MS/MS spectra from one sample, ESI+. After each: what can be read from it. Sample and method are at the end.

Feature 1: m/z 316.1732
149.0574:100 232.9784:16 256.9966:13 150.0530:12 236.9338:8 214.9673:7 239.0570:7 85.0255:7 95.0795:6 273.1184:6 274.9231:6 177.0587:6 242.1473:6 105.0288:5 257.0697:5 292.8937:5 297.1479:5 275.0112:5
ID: Tentatively 2-[2-[2-(2-hydroxyethoxy)ethoxy]ethoxy]ethyl benzoate, O=C(OCCOCCOCCOCCO)c1ccccc1 (C15H22O6, [M+NH4]+). A better scan would help confirm this. Eluted at 2.1 min.
Candidates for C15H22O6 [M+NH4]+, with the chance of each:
  0.66 2-[2-[2-(2-hydroxyethoxy)ethoxy]ethoxy]ethyl benzoate, O=C(OCCOCCOCCOCCO)c1ccccc1
  0.34 not listed
Fragment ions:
  149.0574 = C9H9O2+
  150.0530 = C8H8NO2+

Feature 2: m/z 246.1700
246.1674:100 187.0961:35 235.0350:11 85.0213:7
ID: Tentative composition C12H24NO4+. A better scan would help confirm this. Eluted at 2.1 min.
Fragment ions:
  187.0961 = C9H15O4+
  246.1674 = C12H24NO4+ (precursor)

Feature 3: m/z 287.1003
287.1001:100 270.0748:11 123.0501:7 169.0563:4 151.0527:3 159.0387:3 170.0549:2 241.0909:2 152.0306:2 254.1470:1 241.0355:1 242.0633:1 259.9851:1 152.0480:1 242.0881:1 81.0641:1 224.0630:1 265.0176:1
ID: [M+Na]+ of C13H16N2O4; probably Phenylacetylglutamine, NC(=O)CCC(NC(=O)Cc1ccccc1)C(=O)O or a near isomer. Likely class: Carboxylic acids and derivatives. Eluted at 2.2 min.
Candidates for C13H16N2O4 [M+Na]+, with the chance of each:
  0.45 Phenylacetylglutamine, NC(=O)CCC(NC(=O)Cc1ccccc1)C(=O)O
  0.55 not listed
Fragment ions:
  152.0306 = C5H7NNaO3+
  159.0387 = C5H7N2O4+
  169.0563 = C5H10N2NaO3+
  270.0748 = C13H13NNaO4+
  287.1001 = C13H16N2NaO4+ (precursor)

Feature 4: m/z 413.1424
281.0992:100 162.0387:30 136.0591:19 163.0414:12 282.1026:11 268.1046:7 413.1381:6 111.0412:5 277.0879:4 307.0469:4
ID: Tentatively N6-Threonylcarbamoyladenosine, CC(O)C(NC(=O)Nc1ncnc2c1ncn2C1OC(CO)C(O)C1O)C(=O)O (C15H20N6O8, [M+H]+). Likely class: Purine nucleosides. Eluted at 2.2 min.
Candidates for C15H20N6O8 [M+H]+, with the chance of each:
  0.55 N6-Threonylcarbamoyladenosine, CC(O)C(NC(=O)Nc1ncnc2c1ncn2C1OC(CO)C(O)C1O)C(=O)O
  0.05 CC(O)C(NC(=O)Nc1ncnc2c1ncn2C1(CO)OCC(O)C1O)C(=O)O
  0.40 not listed
Fragment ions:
  136.0591 = C4H10NO4+
  268.1046 = C10H14N5O4+
  281.0992 = C10H13N6O4+
  413.1381 = C15H21N6O8+ (precursor)

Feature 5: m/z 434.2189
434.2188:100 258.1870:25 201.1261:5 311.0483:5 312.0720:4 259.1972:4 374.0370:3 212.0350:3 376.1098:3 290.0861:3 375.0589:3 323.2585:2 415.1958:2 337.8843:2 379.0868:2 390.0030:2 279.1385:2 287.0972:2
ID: Tentative composition C23H32NO7+. Eluted at 2.2 min.

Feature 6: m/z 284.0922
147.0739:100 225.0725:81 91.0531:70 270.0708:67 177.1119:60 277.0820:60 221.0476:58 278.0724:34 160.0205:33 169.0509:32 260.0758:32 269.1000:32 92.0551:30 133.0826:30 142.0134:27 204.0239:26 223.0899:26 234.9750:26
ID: Tentative composition C16H14NO4+. Another ion of the same compound would help confirm this. Much of the strong signal is not assigned to this ion. Eluted at 2.2 min.

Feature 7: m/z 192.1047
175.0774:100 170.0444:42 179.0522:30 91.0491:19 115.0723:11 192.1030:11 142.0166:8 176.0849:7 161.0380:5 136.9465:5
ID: Tentative composition C8H18NO2S+. Eluted at 2.2 min.

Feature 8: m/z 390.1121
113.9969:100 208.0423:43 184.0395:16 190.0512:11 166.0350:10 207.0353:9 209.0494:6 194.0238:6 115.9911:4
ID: The ion is C18H20N3O5S+. Eluted at 2.2 min.

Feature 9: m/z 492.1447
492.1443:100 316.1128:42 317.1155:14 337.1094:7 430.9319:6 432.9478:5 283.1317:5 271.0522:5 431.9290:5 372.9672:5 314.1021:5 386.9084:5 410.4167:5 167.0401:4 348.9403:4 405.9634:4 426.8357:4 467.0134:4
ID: Precursor loses C6H8O6 to 316.1128. Ranked ion formulas (unconfirmed): C30H22NO6+, score 0.10. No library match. Eluted at 2.3 min.

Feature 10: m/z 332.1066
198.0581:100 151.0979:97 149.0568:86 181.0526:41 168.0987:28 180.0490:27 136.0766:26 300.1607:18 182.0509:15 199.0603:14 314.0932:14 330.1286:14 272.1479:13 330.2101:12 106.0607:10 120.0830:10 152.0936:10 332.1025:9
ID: Tentative composition C16H18N3O3S+. Likely class: Benzimidazoles. Eluted at 2.4 min.
Candidates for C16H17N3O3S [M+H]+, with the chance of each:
  0.40 COc1c(C)cnc(CS(=O)c2nc3ccc(O)cc3[nH]2)c1C
  0.03 COc1c(C)cnc(CS(=O)c2nc3c([nH]2)C=CCC3=O)c1C
  0.57 not listed
Fragment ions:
  136.0766 = C8H10NO+
  198.0581 = C9H12NO2S+
  314.0932 = C16H16N3O2S+
  332.1025 = C16H18N3O3S+ (precursor)

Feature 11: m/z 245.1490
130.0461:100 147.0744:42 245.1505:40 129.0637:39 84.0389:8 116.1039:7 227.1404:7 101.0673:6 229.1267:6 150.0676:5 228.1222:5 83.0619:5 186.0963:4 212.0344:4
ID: The ion is C11H21N2O4+. Eluted at 2.4 min.

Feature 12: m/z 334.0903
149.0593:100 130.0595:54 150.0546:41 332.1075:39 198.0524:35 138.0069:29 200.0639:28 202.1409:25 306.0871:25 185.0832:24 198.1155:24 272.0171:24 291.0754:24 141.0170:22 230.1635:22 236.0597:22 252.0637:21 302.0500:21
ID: Tentative composition C16H16NO7+. A better scan would help confirm this. Much of the strong signal is not assigned to this ion. Eluted at 2.4 min.

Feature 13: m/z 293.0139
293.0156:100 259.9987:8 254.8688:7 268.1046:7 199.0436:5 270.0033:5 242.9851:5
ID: The ion is C9H10N4NaO2S2+. Another ion of the same compound would help confirm this. Eluted at 2.4 min.

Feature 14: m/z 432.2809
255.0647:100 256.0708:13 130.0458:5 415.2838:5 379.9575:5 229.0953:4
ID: Tentative composition C18H42NO10+. Another ion of the same compound would help confirm this. Much of the strong signal is not assigned to this ion. Eluted at 2.5 min.

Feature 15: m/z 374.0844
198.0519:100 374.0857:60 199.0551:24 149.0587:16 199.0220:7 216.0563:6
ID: Likely formula C16H17NO8 ([M+Na]+, ion C16H17NNaO8+). A better scan would help confirm this. Eluted at 2.5 min.
Fragment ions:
  149.0587 = C9H9O2+
  198.0519 = C10H9NNaO2+
  374.0857 = C16H17NNaO8+ (precursor)

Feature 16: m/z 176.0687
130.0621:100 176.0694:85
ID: The ion is C10H10NO2+. A better scan would help confirm this. Eluted at 2.5 min.

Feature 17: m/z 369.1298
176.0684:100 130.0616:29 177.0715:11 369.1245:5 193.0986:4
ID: Tentative composition C16H21N2O8+. Eluted at 2.5 min.
Candidates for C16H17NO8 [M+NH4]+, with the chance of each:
  0.23 Indolylacetylglucuronide, O=C(Cc1c[nH]c2ccccc12)OC1OC(C(=O)O)C(O)C(O)C1O
  0.06 O=C(O)Cc1cn(C2OC(C(=O)O)C(O)C(O)C2O)c2ccccc12 (in silico)
  0.71 not listed
Fragment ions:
  176.0684 = C10H10NO2+
  193.0986 = C15H13+
  369.1245 = C16H21N2O8+ (precursor)

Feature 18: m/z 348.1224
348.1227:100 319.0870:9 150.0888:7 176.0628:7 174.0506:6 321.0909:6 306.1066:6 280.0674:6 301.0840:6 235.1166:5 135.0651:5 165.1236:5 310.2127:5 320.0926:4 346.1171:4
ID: Tentative composition C21H18NO4+. A better scan would help confirm this. Eluted at 2.5 min.

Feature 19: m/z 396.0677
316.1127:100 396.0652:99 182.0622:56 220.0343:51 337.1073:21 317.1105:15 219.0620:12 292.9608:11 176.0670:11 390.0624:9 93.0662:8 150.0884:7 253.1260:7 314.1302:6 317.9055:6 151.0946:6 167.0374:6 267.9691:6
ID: Likely formula C16H17N3O5S2 ([M+H]+, ion C16H18N3O5S2+). A better scan would help confirm this. Eluted at 2.5 min.
Candidates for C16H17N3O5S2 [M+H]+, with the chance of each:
  0.13 COc1c(C)cnc(CSc2nc3ccc(OS(=O)(=O)O)cc3[nH]2)c1C (in silico)
  0.87 not listed
Fragment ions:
  93.0662 = C2H9N2O2+
  167.0374 = C5H11O4S+
  182.0622 = C9H12NOS+
  220.0343 = C9H6N3O4+
  316.1127 = C16H18N3O2S+
  317.1105 = C16H17N2O5+
  396.0652 = C16H18N3O5S2+ (precursor)

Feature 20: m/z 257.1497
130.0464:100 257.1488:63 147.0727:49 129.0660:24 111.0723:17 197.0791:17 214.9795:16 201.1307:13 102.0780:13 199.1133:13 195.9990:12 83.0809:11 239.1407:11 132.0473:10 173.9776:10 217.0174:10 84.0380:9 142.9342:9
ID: Likely formula C12H20N2O4 ([M+H]+, ion C12H21N2O4+). Much of the strong signal is not assigned to this ion. Eluted at 2.6 min.

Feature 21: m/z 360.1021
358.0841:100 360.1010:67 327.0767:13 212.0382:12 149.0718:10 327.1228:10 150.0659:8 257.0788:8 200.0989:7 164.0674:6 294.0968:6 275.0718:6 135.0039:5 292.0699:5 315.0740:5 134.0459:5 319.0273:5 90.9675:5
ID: The ion is C17H18N3O4S+. A better scan would help confirm this. Eluted at 2.6 min.

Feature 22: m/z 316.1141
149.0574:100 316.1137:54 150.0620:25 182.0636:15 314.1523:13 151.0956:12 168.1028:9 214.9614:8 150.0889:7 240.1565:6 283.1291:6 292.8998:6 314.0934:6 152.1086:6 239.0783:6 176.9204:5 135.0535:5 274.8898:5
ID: Likely formula C16H17N3O2S ([M+H]+, ion C16H18N3O2S+). Likely class: Benzimidazoles. A better scan would help confirm this. Eluted at 2.6 min.
Candidates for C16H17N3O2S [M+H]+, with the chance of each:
  0.30 Omeprazole 4-desmethylthioether, COc1ccc2nc(SCc3[nH]cc(C)c(=O)c3C)[nH]c2c1
  0.70 not listed
Fragment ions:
  135.0535 = C7H7N2O+
  168.1028 = C9H14NO2+
  182.0636 = C9H12NOS+
  239.0783 = C14H11N2O2+
  316.1137 = C16H18N3O2S+ (precursor)

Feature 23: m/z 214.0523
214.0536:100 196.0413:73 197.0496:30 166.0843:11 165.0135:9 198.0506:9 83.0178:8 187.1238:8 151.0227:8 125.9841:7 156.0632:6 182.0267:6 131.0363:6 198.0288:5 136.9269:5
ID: Likely formula C9H11NO3S ([M+H]+, ion C9H12NO3S+). Eluted at 2.6 min.
Candidates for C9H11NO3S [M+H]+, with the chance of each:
  0.19 COc1cc2c(cc1OC)S(=O)CN2 (in silico)
  0.81 not listed
Fragment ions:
  156.0632 = C7H10NO3+
  166.0843 = C9H12NO2+
  182.0267 = C8H8NO2S+
  196.0413 = C9H10NO2S+
  214.0536 = C9H12NO3S+ (precursor)

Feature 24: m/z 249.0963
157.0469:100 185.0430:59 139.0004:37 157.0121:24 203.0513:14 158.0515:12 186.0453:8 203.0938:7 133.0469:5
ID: The ion is C10H17O7+. A better scan would help confirm this. Much of the strong signal is not assigned to this ion. Eluted at 2.6 min.

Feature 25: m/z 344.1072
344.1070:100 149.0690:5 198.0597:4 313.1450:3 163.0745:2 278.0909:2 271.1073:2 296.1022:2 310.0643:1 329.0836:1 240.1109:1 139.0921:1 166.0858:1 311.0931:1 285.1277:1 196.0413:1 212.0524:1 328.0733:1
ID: Tentatively 5-hydroxyomeprazole, COc1ccc2nc([S+]([O-])Cc3ncc(CO)c(OC)c3C)[nH]c2c1 (C17H19N3O4S, [M+H-H2O]+). A better scan would help confirm this. Eluted at 2.6 min.
Candidates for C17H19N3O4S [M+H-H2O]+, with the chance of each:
  0.51 5-hydroxyomeprazole, COc1ccc2nc([S+]([O-])Cc3ncc(CO)c(OC)c3C)[nH]c2c1
  0.49 not listed
Fragment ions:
  149.0690 = C8H9N2O+
  163.0745 = C10H11O2+
  166.0858 = C9H12NO2+
  196.0413 = C9H10NO2S+
  212.0524 = C13H10NS+
  240.1109 = C14H14N3O+
  271.1073 = C15H15N2O3+
  278.0909 = C16H12N3O2+
  296.1022 = C16H14N3O3+
  310.0643 = C16H12N3O2S+
  328.0733 = C16H14N3O3S+
  344.1070 = C17H18N3O3S+ (precursor)

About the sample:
Sample origin: Homo sapiens
Acquired on: maXis
Study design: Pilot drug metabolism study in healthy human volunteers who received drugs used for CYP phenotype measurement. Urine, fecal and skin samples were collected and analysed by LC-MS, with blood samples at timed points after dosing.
Material: urine
Clinical group: healthy
Dataset: DrugMetabolism
Accession: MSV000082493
